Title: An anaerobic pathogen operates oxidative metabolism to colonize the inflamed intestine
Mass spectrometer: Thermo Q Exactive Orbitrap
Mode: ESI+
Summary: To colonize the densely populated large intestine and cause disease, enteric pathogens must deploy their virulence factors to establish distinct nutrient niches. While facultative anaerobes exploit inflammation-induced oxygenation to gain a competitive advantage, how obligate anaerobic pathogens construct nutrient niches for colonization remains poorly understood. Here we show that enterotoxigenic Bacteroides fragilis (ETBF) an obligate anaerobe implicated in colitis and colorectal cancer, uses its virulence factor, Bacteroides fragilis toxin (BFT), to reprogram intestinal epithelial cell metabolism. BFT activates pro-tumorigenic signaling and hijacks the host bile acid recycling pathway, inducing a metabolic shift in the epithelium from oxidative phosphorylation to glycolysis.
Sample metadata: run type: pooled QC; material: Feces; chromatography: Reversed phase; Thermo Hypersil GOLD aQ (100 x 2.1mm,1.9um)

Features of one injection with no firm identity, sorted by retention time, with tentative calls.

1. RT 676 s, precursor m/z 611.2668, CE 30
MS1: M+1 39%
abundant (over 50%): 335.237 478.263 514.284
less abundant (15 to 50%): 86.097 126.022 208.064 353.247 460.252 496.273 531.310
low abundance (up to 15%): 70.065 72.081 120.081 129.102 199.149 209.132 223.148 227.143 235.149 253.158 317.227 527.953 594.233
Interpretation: Likely formula C26H43NO10S2 ([M+NH4]+, ion C26H47N2O10S2+). Confidence 0.77.
Possible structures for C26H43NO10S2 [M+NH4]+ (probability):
CC(CCC(=O)NCCS(=O)(=O)O)C1CCC2C3C(=O)CC4CC(OS(=O)(=O)O)CCC4(C)C3CC(O)C12C (in silico) (11%)
CC(CCC(=O)NCCS(=O)(=O)O)C1CCC2C3C(O)CC4CC(=O)CCC4(C)C3CC(OS(=O)(=O)O)C12C (in silico) (3%)
other (86%)
Assigned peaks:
70.065 C4H8N+
72.081 C4H10N+
86.097 C5H12N+
120.081 C8H10N+
126.022 C2H8NO3S+
129.102 C6H13N2O+
208.064 C7H14NO4S+
227.143 C16H19O+
317.227 C24H29+
514.284 C26H44NO7S+ (H3NO3S lost)
531.310 C26H47N2O7S+ (SO3 lost)

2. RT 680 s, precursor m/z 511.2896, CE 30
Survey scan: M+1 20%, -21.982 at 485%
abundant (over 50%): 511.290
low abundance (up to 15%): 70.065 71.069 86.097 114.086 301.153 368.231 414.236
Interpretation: Likely formula C26H40N4O5 ([M+Na]+, ion C26H40N4NaO5+). Confidence 0.78.
Assigned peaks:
70.065 C4H8N+
86.097 C5H12N+
301.153 C15H22N2NaO3+
368.231 C20H31N3NaO2+
414.236 C21H33N3NaO4+ (C5H7NO lost)
511.290 C26H40N4NaO5+ precursor

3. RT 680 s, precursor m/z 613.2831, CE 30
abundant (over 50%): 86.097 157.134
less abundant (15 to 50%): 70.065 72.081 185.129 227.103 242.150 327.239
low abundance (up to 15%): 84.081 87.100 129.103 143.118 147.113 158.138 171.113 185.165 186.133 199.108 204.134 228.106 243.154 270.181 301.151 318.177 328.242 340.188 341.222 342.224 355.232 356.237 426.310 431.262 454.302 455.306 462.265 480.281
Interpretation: [M+NH4]+ of C26H45NO10S2; a weak lead is 3-Sulfocholyltaurine, CC(CCC(=O)NCCS(=O)(=O)O)C1CCC2C3C(O)CC4CC(OS(=O)(=O)O)CCC4(C)C3CC(O)C12C or something close to it. Likely class: Steroids and steroid derivatives. This scan alone may not settle the call. Confidence 0.52. The spectrum may be mixed.
Possible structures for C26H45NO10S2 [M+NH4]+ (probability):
3-Sulfocholyltaurine, CC(CCC(=O)NCCS(=O)(=O)O)C1CCC2C3C(O)CC4CC(OS(=O)(=O)O)CCC4(C)C3CC(O)C12C (13%)
CC(CCC(=O)NCCS(=O)(=O)O)C1CCC2C3C(OS(=O)(=O)O)CC4CC(O)CCC4(C)C3CC(O)C12C (6%)
CC(CCC(=O)NCCS(=O)(=O)O)C1CCC2C3C(OS(=O)(=O)O)C(O)C4CC(O)CCC4(C)C3CCC12C (4%)
other (77%)
Assigned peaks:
70.065 C4H8N+
72.081 C4H10N+
84.081 C5H10N+
86.097 C5H12N+
129.103 C6H13N2O+
143.118 C7H15N2O+
147.113 C6H15N2O2+
157.134 C8H17N2O+
171.113 C8H15N2O2+
185.129 C9H17N2O2+
185.165 C10H21N2O+
199.108 C9H15N2O3+
227.103 C10H15N2O4+
355.232 C16H35O8+

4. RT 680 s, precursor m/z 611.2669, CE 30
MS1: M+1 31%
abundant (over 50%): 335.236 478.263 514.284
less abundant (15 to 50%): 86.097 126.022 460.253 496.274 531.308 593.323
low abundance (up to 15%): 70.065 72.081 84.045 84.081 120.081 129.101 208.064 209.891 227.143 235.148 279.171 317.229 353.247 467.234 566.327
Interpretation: Likely formula C26H43NO10S2 ([M+NH4]+, ion C26H47N2O10S2+). Confidence 0.76.
Possible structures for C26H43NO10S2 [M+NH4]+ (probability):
CC(CCC(=O)NCCS(=O)(=O)O)C1CCC2C3C(=O)CC4CC(OS(=O)(=O)O)CCC4(C)C3CC(O)C12C (in silico) (11%)
CC(CCC(=O)NCCS(=O)(=O)O)C1CCC2C3C(O)CC4CC(=O)CCC4(C)C3CC(OS(=O)(=O)O)C12C (in silico) (3%)
other (86%)
Assigned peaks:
70.065 C4H8N+
72.081 C4H10N+
84.045 C4H6NO+
84.081 C5H10N+
86.097 C5H12N+
120.081 C8H10N+
126.022 C2H8NO3S+
208.064 C7H14NO4S+
227.143 C16H19O+
279.171 C15H23N2O3+
460.253 C22H38NO9+
514.284 C26H44NO7S+ (H3NO3S lost)

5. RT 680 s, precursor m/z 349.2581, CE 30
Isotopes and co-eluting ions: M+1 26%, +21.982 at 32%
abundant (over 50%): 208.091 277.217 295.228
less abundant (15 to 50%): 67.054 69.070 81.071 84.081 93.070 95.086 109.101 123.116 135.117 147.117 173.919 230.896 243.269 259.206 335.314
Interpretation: Small ions: 147.117 C11H15+, 135.117 C10H15+, 109.101 C8H13+, 95.086 C7H11+, 93.070 C7H9+, 69.070 C5H9+, 67.054 C5H7+. No formula scored well. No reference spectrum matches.

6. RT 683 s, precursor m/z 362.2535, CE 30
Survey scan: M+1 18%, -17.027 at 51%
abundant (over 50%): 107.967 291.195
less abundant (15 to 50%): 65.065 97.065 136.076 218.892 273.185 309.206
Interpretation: Likely formula C18H32O6 ([M+NH4]+, ion C18H36NO6+). Confidence 0.75.
Assigned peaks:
97.065 C6H9O+
273.185 C18H25O2+ (H11NO4 lost)
291.195 C18H27O3+ (H9NO3 lost)
309.206 C18H29O4+ (2 H2O + NH3 lost)

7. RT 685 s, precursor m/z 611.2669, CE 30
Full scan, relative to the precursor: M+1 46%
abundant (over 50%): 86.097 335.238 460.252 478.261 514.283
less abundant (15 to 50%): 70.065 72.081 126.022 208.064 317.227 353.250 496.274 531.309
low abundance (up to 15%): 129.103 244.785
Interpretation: Likely formula C26H43NO10S2 ([M+NH4]+, ion C26H47N2O10S2+). Confidence 0.76.
Possible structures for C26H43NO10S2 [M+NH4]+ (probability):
CC(CCC(=O)NCCS(=O)(=O)O)C1CCC2C3C(=O)CC4CC(OS(=O)(=O)O)CCC4(C)C3CC(O)C12C (in silico) (11%)
CC(CCC(=O)NCCS(=O)(=O)O)C1CCC2C3C(O)CC4CC(=O)CCC4(C)C3CC(OS(=O)(=O)O)C12C (in silico) (3%)
other (86%)
Assigned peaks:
70.065 C4H8N+
72.081 C4H10N+
86.097 C5H12N+
126.022 C2H8NO3S+
129.103 C6H13N2O+
208.064 C7H14NO4S+
353.250 C21H37O2S+
514.283 C26H44NO7S+ (H3NO3S lost)
531.309 C26H47N2O7S+ (SO3 lost)

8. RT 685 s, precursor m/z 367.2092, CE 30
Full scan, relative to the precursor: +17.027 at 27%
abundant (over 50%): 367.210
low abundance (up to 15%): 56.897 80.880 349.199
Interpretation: Best ion formula, uncertain: C18H32NaO6+.

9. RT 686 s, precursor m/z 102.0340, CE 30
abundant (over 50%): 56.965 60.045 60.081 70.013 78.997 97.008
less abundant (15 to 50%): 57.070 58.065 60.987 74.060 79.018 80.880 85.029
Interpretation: No formula scored well. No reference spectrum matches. The spectrum may be mixed.

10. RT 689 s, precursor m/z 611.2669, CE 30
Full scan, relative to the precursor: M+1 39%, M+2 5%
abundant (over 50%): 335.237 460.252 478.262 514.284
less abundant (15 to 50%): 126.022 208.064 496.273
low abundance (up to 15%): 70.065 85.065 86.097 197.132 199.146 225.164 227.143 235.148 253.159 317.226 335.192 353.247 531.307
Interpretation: Likely formula C26H43NO10S2 ([M+NH4]+, ion C26H47N2O10S2+).

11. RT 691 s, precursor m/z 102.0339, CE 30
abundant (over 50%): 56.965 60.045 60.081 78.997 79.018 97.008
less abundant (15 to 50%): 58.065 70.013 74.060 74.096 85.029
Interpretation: No formula scored well. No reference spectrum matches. The spectrum may be mixed.

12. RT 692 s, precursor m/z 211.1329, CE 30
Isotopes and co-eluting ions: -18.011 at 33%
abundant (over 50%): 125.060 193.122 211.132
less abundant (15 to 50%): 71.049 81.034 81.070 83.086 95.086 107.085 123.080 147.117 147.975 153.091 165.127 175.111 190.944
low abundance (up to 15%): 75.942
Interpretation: Likely formula C12H18O3 ([M+H]+, ion C12H19O3+). Confidence 0.75.
Possible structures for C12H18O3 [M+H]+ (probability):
Pestatheranone A, CCCC(=O)CCCC1=C(C)C(=O)OC1 (9%)
Hexamethylcyclohexane-1,3,5-trione, CC1(C)C(=O)C(C)(C)C(=O)C(C)(C)C1=O (7%)
CC(C)(O)C1CCC2=CC(=O)CCC2O1 (4%)
sedanonic acid, CCCCC(=O)C1CCCC=C1C(=O)O (4%)
3,3,5,5,6,6-hexamethylcyclohexane-1,2,4-trione, CC1(C)C(=O)C(=O)C(C)(C)C(C)(C)C1=O (4%)
other (72%)
Assigned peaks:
71.049 C4H7O+
81.034 C5H5O+
81.070 C6H9+
83.086 C6H11+
95.086 C7H11+
107.085 C8H11+
123.080 C8H11O+ (C4H8O2 lost)
125.060 C7H9O2+ (C5H10O lost)
147.117 C11H15+ (CH2O2 + H2O lost)
153.091 C9H13O2+ (C3H6O lost)
165.127 C11H17O+ (CH2O2 lost)
193.122 C12H17O2+ (H2O lost)
211.132 C12H19O3+ precursor

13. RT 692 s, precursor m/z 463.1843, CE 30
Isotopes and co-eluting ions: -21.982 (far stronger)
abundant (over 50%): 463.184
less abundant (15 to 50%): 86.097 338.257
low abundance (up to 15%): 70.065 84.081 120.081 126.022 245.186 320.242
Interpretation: Ion formula C24H28N2NaO6+; adduct and structure open. Likely class: Cinnamic acids and derivatives. Another ion of the same compound would help confirm this. Confidence 0.98.
Assigned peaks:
70.065 C4H8N+
84.081 C5H10N+
86.097 C5H12N+
120.081 C8H10N+
463.184 C24H28N2NaO6+ precursor

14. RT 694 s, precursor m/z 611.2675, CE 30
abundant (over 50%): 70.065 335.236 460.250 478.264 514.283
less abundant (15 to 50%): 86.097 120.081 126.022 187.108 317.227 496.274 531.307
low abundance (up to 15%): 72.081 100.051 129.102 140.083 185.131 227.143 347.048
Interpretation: Likely formula C26H43NO10S2 ([M+NH4]+, ion C26H47N2O10S2+). Confidence 0.74.
Possible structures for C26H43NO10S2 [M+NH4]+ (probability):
CC(CCC(=O)NCCS(=O)(=O)O)C1CCC2C3C(=O)CC4CC(OS(=O)(=O)O)CCC4(C)C3CC(O)C12C (in silico) (11%)
CC(CCC(=O)NCCS(=O)(=O)O)C1CCC2C3C(O)CC4CC(=O)CCC4(C)C3CC(OS(=O)(=O)O)C12C (in silico) (3%)
other (86%)
Assigned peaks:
70.065 C4H8N+
72.081 C4H10N+
86.097 C5H12N+
120.081 C8H10N+
126.022 C2H8NO3S+
129.102 C6H13N2O+
187.108 C8H15N2O3+
227.143 C16H19O+
460.250 C23H40O7S+•
478.264 C22H40NO10+
514.283 C26H44NO7S+ (H3NO3S lost)

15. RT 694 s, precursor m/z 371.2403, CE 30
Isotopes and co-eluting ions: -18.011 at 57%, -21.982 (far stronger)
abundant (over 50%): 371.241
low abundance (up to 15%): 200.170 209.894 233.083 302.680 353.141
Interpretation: Ion formula C18H36NaO6+; adduct and structure open. Another ion of the same compound would help confirm this.
